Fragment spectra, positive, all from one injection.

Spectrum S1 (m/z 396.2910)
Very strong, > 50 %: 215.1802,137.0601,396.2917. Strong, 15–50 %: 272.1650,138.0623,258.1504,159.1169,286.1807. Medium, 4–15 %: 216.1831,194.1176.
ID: Ion formula probably C26H38NO2+. Elutes at 8.0 min.
Assigned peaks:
- 159.1169: C12H15+
- 194.1176: C11H16NO2+
- 215.1802: C16H23+
- 258.1504: C16H20NO2+
- 272.1650: C17H22NO2+
- 286.1807: C18H24NO2+
- 396.2917: precursor

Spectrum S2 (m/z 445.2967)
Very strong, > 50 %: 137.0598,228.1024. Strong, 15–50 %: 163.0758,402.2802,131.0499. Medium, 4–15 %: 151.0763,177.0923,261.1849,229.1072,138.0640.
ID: Ion formula probably C27H41O5+. Elutes at 8.1 min.
Assigned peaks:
- 131.0499: C9H7O+
- 151.0763: C9H11O2+
- 163.0758: C10H11O2+
- 177.0923: C11H13O2+
- 261.1849: C17H25O2+
Possible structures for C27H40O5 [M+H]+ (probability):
- CC(=CCCC(C)=CCCC(C)(O)CCc1cc(O)cc(C)c1O)CCC=C(C)C(=O)O (0.06)
- CC(C)=CCCC(=CCCC(C)=CCCC(C)(O)CCc1cc(O)cc(C)c1O)C(=O)O (0.05)
- other (0.89)

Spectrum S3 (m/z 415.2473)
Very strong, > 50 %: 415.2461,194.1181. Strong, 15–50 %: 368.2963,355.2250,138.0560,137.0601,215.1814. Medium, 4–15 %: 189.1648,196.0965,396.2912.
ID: Losses from the precursor: C2H4O2 to 355.2250. Fragments with one fitting formula: 138.0560 C7H8NO2+. Elutes at 8.1 min.

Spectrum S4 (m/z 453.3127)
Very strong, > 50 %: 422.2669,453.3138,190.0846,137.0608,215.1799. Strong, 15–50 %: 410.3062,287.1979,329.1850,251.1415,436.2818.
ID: Ion formula probably C28H41N2O3+. Another ion of the same compound would help confirm this. Elutes at 8.0 min.

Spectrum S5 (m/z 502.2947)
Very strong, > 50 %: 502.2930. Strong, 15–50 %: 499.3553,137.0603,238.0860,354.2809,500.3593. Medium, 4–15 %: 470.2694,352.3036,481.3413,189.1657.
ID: Losses from the precursor: CH4O to 470.2694. Elutes at 8.1 min.

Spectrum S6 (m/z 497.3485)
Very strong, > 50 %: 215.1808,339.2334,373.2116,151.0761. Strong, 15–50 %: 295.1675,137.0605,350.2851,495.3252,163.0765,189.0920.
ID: Fragments with one fitting formula: 151.0761 C9H11O2+. Elutes at 8.0 min.

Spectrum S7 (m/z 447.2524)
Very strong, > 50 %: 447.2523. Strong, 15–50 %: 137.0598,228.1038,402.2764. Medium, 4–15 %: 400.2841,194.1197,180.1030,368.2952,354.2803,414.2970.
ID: Ion formula probably C27H36NaO4+. Another ion of the same compound would help confirm this. Elutes at 8.0 min.

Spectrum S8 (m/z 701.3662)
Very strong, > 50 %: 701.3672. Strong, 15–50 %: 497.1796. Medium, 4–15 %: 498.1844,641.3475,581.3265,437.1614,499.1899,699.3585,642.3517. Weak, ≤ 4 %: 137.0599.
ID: Ion formula probably C40H54NaO9+. Elutes at 8.1 min.
Assigned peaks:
- 437.1614: C25H25O7+
- 497.1796: C25H30NaO9+
- 641.3475: C38H50NaO7+
- 642.3517: C38H51NaO7+•
- 701.3672: precursor

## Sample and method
Source given for the study: food metagenome
MS platform: maXis
Preparation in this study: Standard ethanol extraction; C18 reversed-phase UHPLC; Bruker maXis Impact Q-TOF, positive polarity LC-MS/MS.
Sample: material: raw ginger; method: C18 RP-UHPLC, positive mode LC-MS/MS, Bruker maXis Impact; extract: ethanol
Title: GFOP - Food - Plate2 fruit vegetable
